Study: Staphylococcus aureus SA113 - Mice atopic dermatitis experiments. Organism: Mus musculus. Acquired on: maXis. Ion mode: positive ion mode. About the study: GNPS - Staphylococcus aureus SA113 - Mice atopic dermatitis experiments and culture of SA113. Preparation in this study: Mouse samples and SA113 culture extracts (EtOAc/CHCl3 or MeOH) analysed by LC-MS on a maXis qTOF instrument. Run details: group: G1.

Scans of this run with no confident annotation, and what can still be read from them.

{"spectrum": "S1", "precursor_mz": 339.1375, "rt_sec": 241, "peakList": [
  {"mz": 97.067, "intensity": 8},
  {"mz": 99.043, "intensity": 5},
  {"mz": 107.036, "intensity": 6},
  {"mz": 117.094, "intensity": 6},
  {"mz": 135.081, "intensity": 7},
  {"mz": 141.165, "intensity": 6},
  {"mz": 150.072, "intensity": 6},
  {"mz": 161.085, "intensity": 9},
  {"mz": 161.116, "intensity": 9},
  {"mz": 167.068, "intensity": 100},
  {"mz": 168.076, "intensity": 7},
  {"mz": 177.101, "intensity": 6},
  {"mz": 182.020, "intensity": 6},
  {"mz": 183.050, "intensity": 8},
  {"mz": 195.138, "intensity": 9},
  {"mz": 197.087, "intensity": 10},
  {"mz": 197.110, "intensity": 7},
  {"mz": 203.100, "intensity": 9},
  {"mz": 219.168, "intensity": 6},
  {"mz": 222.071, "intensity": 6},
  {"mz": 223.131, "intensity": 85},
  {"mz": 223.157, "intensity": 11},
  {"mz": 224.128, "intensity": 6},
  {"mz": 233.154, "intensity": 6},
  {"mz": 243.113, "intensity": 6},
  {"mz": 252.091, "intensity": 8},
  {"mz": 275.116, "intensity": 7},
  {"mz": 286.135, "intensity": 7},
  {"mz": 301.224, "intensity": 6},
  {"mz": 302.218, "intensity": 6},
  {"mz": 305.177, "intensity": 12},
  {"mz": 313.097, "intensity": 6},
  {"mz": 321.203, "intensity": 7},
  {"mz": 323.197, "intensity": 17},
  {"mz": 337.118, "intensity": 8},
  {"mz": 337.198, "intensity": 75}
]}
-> Low-mass fragments fit 141.165 C10H21+, 97.067 C6H9O+.

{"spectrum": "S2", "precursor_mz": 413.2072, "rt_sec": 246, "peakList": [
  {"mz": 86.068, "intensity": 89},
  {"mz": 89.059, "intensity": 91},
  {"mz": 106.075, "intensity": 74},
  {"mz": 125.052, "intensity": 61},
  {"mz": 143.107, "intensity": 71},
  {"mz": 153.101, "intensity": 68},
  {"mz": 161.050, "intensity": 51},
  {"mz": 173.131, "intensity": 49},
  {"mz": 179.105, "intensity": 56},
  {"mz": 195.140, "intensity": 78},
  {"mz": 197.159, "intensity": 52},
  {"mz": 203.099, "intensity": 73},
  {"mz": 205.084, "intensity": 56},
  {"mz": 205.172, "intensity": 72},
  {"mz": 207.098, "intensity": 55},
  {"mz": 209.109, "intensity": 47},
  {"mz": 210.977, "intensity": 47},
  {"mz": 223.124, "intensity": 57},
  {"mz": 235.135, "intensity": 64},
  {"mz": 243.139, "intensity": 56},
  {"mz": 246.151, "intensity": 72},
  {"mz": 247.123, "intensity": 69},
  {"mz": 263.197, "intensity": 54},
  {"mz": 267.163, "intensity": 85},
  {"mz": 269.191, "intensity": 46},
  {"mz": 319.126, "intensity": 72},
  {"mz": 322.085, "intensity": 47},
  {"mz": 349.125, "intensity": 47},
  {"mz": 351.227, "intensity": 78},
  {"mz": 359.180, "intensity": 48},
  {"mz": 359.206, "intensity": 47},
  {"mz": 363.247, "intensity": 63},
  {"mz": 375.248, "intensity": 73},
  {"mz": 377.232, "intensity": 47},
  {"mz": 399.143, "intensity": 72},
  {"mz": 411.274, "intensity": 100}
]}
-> Ion formula probably C19H34NaO8+. This ion alone may not settle the call.

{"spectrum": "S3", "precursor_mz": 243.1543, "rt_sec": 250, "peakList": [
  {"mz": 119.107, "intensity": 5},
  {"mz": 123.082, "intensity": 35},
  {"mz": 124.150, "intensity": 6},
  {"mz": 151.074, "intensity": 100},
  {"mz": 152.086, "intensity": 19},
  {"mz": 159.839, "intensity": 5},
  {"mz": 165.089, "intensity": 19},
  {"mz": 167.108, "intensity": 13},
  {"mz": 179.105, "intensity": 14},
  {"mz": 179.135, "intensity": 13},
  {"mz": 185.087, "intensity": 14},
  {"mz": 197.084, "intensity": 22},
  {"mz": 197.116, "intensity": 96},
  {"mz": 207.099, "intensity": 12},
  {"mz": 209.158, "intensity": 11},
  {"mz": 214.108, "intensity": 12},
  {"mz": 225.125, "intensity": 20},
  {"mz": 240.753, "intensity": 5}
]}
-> Low-mass fragments fit 123.082 C8H11O+, 119.107 C6H15O2+.
